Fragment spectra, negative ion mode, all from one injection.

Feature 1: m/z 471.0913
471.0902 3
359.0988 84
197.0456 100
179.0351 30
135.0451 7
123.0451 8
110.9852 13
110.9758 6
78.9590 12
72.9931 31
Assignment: Low-mass fragments fit 123.0451 C7H7O2-, 72.9931 C2HO3-. Formula: undetermined. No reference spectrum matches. Energy setting: 27.5.

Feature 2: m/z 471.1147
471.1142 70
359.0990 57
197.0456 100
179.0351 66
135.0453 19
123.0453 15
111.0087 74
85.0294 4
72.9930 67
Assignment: Candidate ion formulas, none certain: C20H23O13- (score 0.89, explains 98%). Top candidate: [M-H]- of C20H24O13. Under C20H23O13-: main product ions: 359.0990 C15H19O10-, 197.0456 C9H9O5-, 179.0351 C9H7O4-, 135.0453 C8H7O2-, 123.0453 C7H7O2-, 111.0087 C5H3O3-, 85.0294 C4H5O2-, 72.9930 C2HO3-. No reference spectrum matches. Energy setting: 27.5.

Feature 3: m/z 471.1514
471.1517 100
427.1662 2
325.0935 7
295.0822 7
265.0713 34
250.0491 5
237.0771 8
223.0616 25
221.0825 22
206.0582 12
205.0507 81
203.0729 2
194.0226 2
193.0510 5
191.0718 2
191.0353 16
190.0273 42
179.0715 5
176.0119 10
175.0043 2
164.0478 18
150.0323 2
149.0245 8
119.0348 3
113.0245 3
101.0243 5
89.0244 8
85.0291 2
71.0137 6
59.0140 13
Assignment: Tentatively COc1cc(C=CC(=O)OCC2OC(OC(C)(C)C(=O)O)C(O)C(O)C2O)cc(OC)c1O or a related isomer (C21H28O12, [M-H]-). Confidence 0.63. Energy setting: 27.5.
Chance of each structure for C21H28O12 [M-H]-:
0.63 COc1cc(C=CC(=O)OCC2OC(OC(C)(C)C(=O)O)C(O)C(O)C2O)cc(OC)c1O
0.37 something else
Peak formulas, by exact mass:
471.1517 C21H27O12- precursor
325.0935 C15H17O8-
295.0822 C14H15O7-
265.0713 C13H13O6-
237.0771 C12H13O5-
223.0616 C11H11O5-
221.0825 C12H13O4-
206.0582 C11H10O4-•
205.0507 C11H9O4-
193.0510 C10H9O4-
191.0353 C10H7O4-
190.0273 C10H6O4-•
179.0715 C10H11O3-
164.0478 C9H8O3-•
149.0245 C8H5O3-
101.0243 C4H5O3-
89.0244 C3H5O3-
71.0137 C3H3O2-
59.0140 C2H3O2-

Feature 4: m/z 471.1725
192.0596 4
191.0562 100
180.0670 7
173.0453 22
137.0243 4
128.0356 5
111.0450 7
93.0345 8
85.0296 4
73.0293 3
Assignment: Low-mass fragments fit 128.0356 C5H6NO3-, 111.0450 C6H7O2-, 93.0345 C6H5O-. Candidate ion formulas, none certain: C19H27N4O10- (score 0.18, explains 93%). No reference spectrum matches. Energy setting: 27.5.

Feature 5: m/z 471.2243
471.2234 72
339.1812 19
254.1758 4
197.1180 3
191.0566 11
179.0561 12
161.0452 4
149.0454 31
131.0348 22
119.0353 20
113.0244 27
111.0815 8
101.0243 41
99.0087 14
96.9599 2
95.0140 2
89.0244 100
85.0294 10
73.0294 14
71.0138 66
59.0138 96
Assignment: Ion C23H35O10-, likely [M-H]- of C23H36O10; structure open. Confidence 0.72. Energy setting: 27.5.
Peak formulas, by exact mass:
471.2234 C23H35O10- precursor
339.1812 C18H27O6-
191.0566 C7H11O6-
179.0561 C6H11O6-
161.0452 C6H9O5-
149.0454 C5H9O5-
131.0348 C5H7O4-
119.0353 C4H7O4-
113.0244 C5H5O3-
111.0815 C7H11O-
101.0243 C4H5O3-
99.0087 C4H3O3-
89.0244 C3H5O3-
85.0294 C4H5O2-
73.0294 C3H5O2-
71.0138 C3H3O2-
59.0138 C2H3O2-

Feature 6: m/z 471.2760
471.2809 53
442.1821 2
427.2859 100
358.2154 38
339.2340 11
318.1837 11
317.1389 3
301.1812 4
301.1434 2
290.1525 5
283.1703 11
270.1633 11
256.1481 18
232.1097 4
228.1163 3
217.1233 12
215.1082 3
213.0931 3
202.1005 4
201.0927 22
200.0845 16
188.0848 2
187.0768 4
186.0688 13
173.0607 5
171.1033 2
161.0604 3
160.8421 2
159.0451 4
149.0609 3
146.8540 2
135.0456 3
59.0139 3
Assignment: Neutral losses: CO2 to 427.2859, C5H8O4 to 339.2340. Candidate ion formulas, none certain: C28H39O6- (score 0.70, explains 97%). Under C28H39O6-: assigned ions: 427.2859 C27H39O4-, 339.2340 C23H31O2-, 283.1703 C19H23O2-, 217.1233 C14H17O2-, 201.0927 C13H13O2-, 173.0607 C11H9O2-, 159.0451 C10H7O2-. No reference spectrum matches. Energy setting: 27.5.

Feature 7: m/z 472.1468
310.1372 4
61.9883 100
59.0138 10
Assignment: Low-mass fragments fit 59.0138 C2H3O2-. Formula: undetermined. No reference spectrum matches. Energy setting: 27.5.

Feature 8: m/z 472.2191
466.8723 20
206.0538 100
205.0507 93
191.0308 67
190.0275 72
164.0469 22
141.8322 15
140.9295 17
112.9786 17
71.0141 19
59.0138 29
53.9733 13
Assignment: Low-mass fragments fit 71.0141 C3H3O2-, 59.0138 C2H3O2-. Formula: undetermined. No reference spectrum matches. Energy setting: 27.5.

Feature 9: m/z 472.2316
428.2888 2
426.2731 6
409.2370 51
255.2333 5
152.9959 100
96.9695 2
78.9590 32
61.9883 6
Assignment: Candidate ion formulas, none certain: C19H39NO10P- (score 0.66, explains 88%). Under C19H39NO10P-: peaks explained: 255.2333 C16H31O2-, 152.9959 C3H6O5P-, 78.9590 O3P-. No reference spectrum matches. Energy setting: 27.5.

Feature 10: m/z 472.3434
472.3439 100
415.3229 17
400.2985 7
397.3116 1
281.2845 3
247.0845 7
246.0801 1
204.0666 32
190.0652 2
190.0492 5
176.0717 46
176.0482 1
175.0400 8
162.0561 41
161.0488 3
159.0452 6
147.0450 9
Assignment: Best ion formula, uncertain: C29H46NO4-. Confidence 0.81. Energy setting: 27.5.
Peak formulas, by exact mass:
472.3439 C29H46NO4- precursor
415.3229 C27H43O3-
400.2985 C26H40O3-•
281.2845 C19H37O-
247.0845 C13H13NO4-•
204.0666 C11H10NO3-
176.0717 C10H10NO2-
175.0400 C10H7O3-
162.0561 C9H8NO2-
159.0452 C10H7O2-
147.0450 C9H7O2-

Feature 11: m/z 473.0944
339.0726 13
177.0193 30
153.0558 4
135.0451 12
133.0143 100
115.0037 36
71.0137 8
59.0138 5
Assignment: Best ion formula, uncertain: C19H21O14-. Confidence 0.84. Energy setting: 27.5.
Peak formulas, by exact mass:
339.0726 C15H15O9-
177.0193 C9H5O4-
135.0451 C8H7O2-
133.0143 C4H5O5-
115.0037 C4H3O4-
71.0137 C3H3O2-
59.0138 C2H3O2-

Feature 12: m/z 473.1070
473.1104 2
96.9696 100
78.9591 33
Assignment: Best ion formula, uncertain: C16H26O14P-. Confidence 0.51. Energy setting: 27.5.
Peak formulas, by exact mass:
473.1104 C16H26O14P- precursor
96.9696 H2O4P-
78.9591 O3P-

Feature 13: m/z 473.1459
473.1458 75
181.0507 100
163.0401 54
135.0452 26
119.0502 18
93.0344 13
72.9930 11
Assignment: Best ion formula, uncertain: C24H25O10-. Confidence 0.79. Energy setting: 27.5.
Peak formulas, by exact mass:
473.1458 C24H25O10- precursor
181.0507 C9H9O4-
163.0401 C9H7O3-
135.0452 C8H7O2-
119.0502 C8H7O-
93.0344 C6H5O-
72.9930 C2HO3-

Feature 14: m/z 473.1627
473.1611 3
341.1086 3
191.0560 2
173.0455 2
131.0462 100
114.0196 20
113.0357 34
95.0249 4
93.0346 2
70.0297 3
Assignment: Low-mass fragments fit 114.0196 C4H4NO3-, 113.0357 C4H5N2O2-. Formula: undetermined. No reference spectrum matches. Energy setting: 27.5.

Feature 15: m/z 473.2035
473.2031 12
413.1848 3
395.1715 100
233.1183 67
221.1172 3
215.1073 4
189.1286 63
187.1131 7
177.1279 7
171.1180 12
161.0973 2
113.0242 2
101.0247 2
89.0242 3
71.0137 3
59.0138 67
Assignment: Best ion formula, uncertain: C22H33O11-. Confidence 0.87. Energy setting: 27.5.
Peak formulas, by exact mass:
473.2031 C22H33O11- precursor
395.1715 C20H27O8-
233.1183 C14H17O3-
215.1073 C14H15O2-
189.1286 C13H17O-
187.1131 C13H15O-
177.1279 C12H17O-
171.1180 C13H15-
59.0138 C2H3O2-

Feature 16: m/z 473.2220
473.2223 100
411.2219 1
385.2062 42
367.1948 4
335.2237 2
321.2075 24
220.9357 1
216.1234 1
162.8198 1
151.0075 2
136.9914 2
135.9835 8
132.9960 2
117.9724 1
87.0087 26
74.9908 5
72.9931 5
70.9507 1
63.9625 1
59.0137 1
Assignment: Low-mass fragments fit 87.0087 C3H3O3-, 72.9931 C2HO3-. Candidate ion formulas, none certain: C23H37O8S- (score 0.12, explains 89%). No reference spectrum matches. Energy setting: 27.5.

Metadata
Organism listed for the study: Coptis chinensis
Instrument: Q Exactive
Dataset: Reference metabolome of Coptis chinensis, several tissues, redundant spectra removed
